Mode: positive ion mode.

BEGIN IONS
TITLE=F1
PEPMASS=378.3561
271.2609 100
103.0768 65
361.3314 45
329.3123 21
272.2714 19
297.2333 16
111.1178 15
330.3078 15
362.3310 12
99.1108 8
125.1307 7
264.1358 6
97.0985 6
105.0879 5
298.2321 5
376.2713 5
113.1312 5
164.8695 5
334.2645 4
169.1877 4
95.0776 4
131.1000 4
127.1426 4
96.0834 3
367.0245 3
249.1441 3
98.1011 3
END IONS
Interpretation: C21H48NO4+; most likely C21H44O4 as [M+NH4]+. No structure assigned. tR 33.0 min.

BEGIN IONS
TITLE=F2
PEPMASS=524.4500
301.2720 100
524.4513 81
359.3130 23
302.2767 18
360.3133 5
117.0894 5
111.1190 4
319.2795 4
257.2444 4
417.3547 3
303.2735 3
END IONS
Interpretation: Best ion formula, uncertain: C28H62NO7+. Some main peaks are unassigned, so the spectrum may be mixed. tR 33.0 min.

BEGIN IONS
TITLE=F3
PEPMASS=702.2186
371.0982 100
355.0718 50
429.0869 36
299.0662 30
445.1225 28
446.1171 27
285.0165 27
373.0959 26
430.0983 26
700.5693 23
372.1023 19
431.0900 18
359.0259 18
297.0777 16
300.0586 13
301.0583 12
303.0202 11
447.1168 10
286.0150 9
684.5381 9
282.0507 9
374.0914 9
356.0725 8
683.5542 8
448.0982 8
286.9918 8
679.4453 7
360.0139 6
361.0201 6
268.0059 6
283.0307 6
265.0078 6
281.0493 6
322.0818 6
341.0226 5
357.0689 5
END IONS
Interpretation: Reads as siloxane background ion. tR 33.4 min.

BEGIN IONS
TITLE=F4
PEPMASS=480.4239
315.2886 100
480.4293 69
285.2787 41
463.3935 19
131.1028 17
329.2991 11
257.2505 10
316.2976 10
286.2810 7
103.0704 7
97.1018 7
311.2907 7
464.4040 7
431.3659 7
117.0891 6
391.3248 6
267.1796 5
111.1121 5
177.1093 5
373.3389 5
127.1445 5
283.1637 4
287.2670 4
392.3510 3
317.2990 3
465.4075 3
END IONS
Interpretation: Neutral losses: NH3 to 463.3935. Low-mass fragments fit 97.1018 C7H13+. tR 33.5 min.

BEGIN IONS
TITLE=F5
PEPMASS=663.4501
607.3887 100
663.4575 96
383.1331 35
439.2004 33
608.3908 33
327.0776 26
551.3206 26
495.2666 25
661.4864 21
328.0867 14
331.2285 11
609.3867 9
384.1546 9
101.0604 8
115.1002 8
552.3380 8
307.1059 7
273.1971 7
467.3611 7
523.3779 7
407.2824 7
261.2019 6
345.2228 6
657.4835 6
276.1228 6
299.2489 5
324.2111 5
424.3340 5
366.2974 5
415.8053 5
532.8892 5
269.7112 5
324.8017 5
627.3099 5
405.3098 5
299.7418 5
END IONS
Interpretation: C42H64O4P+; most likely C42H63O4P as [M+H]+. No structure assigned. Likely class: Organic phosphoric acids and derivatives. tR 33.7 min.
Peaks:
- m/z 307.1059 C16H20O4P+
- m/z 345.2228 C25H29O+
- m/z 439.2004 C26H32O4P+
- m/z 495.2666 C30H40O4P+
- m/z 551.3206 C34H48O4P+
- m/z 607.3887 C38H56O4P+ (loss of C4H8)
- m/z 663.4575 C42H64O4P+ (precursor)
Ranked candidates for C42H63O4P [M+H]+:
- Tris(2,4-di-tert-butylphenyl)phosphate, CC(C)(C)c1ccc(OP(=O)(Oc2ccc(C(C)(C)C)cc2C(C)(C)C)Oc2ccc(C(C)(C)C)cc2C(C)(C)C)c(C(C)(C)C)c1: 0.21
- not listed: 0.79

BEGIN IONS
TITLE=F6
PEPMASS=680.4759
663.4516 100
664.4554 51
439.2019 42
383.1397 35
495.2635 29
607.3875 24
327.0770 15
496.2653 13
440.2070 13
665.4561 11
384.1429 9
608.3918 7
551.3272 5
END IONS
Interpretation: [M+NH4]+ of C42H63O4P, probably Tris(2,4-di-tert-butylphenyl)phosphate, CC(C)(C)c1ccc(OP(=O)(Oc2ccc(C(C)(C)C)cc2C(C)(C)C)Oc2ccc(C(C)(C)C)cc2C(C)(C)C)c(C(C)(C)C)c1. Likely class: Organic phosphoric acids and derivatives. tR 33.8 min.
Peaks:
- m/z 383.1397 C22H24O4P+
- m/z 439.2019 C26H32O4P+
- m/z 495.2635 C30H40O4P+
- m/z 551.3272 C34H48O4P+
- m/z 607.3875 C38H56O4P+ (loss of C4H11N)
- m/z 663.4516 C42H64O4P+ (loss of NH3)
Ranked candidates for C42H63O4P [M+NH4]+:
- Tris(2,4-di-tert-butylphenyl)phosphate, CC(C)(C)c1ccc(OP(=O)(Oc2ccc(C(C)(C)C)cc2C(C)(C)C)Oc2ccc(C(C)(C)C)cc2C(C)(C)C)c(C(C)(C)C)c1: 0.81
- not listed: 0.19

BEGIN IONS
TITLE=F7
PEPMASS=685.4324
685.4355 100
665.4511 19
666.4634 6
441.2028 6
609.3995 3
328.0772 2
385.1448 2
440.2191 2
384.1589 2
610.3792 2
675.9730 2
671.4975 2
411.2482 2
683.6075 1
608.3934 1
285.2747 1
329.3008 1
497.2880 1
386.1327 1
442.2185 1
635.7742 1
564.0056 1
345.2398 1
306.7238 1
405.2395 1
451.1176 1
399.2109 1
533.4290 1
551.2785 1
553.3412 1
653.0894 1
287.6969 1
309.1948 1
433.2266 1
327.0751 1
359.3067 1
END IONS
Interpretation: Best ion formula, uncertain: C42H63NaO4P+. This ion alone may not settle the call. tR 33.8 min.

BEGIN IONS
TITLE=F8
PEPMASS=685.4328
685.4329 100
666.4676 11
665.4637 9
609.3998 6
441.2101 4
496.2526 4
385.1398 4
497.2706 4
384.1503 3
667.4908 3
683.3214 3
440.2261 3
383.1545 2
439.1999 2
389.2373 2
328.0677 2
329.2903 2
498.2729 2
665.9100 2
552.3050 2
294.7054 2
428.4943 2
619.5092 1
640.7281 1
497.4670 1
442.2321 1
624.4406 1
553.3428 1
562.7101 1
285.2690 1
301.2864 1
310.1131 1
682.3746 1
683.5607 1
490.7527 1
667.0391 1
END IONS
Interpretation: Best ion formula, uncertain: C42H63NaO4P+. This ion alone may not settle the call. tR 33.9 min.

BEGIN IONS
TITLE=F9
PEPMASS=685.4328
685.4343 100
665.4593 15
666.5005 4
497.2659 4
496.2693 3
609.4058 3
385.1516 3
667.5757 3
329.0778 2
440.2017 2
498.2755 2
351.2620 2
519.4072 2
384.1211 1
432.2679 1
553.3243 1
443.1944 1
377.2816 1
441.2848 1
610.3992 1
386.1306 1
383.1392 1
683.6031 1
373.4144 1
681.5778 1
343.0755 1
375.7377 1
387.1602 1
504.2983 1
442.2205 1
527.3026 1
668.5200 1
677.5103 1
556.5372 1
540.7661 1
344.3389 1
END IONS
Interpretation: Best ion formula, uncertain: C42H63NaO4P+. This ion alone may not settle the call. tR 34.0 min.

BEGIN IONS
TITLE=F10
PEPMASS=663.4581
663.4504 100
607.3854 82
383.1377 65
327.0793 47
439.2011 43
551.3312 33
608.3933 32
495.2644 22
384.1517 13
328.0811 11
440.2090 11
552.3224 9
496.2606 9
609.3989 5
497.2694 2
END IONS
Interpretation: [M+H]+ of C42H63O4P, probably Tris(2,4-di-tert-butylphenyl)phosphate, CC(C)(C)c1ccc(OP(=O)(Oc2ccc(C(C)(C)C)cc2C(C)(C)C)Oc2ccc(C(C)(C)C)cc2C(C)(C)C)c(C(C)(C)C)c1. Likely class: Organic phosphoric acids and derivatives. tR 34.0 min.
Peaks:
- m/z 383.1377 C22H24O4P+
- m/z 439.2011 C26H32O4P+
- m/z 495.2644 C30H40O4P+
- m/z 551.3312 C34H48O4P+
- m/z 607.3854 C38H56O4P+ (loss of C4H8)
- m/z 663.4504 C42H64O4P+ (precursor)
Ranked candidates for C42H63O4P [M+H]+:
- Tris(2,4-di-tert-butylphenyl)phosphate, CC(C)(C)c1ccc(OP(=O)(Oc2ccc(C(C)(C)C)cc2C(C)(C)C)Oc2ccc(C(C)(C)C)cc2C(C)(C)C)c(C(C)(C)C)c1: 0.75
- not listed: 0.25

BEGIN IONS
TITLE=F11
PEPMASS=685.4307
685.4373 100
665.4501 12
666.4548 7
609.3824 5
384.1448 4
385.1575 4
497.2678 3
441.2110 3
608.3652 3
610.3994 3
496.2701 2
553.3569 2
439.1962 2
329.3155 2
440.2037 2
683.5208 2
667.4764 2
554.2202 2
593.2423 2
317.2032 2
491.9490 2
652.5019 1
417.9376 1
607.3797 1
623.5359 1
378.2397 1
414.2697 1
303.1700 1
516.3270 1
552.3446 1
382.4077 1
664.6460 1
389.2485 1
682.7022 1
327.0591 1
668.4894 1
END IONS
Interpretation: The ion is C42H63NaO4P+. This ion alone may not settle the call. tR 34.0 min.

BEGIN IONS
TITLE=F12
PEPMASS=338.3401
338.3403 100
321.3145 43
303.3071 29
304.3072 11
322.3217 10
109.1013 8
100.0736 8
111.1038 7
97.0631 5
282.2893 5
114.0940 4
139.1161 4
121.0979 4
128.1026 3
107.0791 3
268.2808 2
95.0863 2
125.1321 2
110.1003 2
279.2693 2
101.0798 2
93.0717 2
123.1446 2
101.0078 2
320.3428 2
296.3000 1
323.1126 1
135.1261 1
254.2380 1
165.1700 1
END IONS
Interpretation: Tentatively the lipid FA 22:1 amide (C22H43NO, [M+H]+). tR 34.2 min.
Peaks:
- m/z 95.0863 C7H11+
- m/z 97.0631 C6H9O+
- m/z 100.0736 C5H10NO+
- m/z 109.1013 C8H13+
- m/z 125.1321 C9H17+
- m/z 279.2693 C19H35O+ (loss of C3H9N)
- m/z 321.3145 C22H41O+ (loss of NH3)
- m/z 338.3403 C22H44NO+ (precursor)

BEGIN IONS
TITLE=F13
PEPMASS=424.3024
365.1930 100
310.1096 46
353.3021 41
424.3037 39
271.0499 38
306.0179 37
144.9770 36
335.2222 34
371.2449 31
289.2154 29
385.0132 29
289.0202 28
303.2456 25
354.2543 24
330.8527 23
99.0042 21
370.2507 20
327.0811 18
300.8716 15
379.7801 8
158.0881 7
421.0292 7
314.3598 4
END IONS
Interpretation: Best ion formula, uncertain: C24H42NO5+. This scan alone may not settle the call. Some main peaks are unassigned, so the spectrum may be mixed. tR 40.7 min.

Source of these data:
Sample origin: Bacteria (unidentified marine isolate)
MS platform: micrOTOF-Q II
Study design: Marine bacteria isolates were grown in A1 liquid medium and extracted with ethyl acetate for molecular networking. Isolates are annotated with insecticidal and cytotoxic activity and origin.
Medium: A1 liquid medium
Material: bacterial culture extract
Insecticidal activity class: C
Extract: ethyl acetate
Method: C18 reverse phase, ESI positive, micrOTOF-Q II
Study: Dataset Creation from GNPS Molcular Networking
Tags: Marine, Bacteria
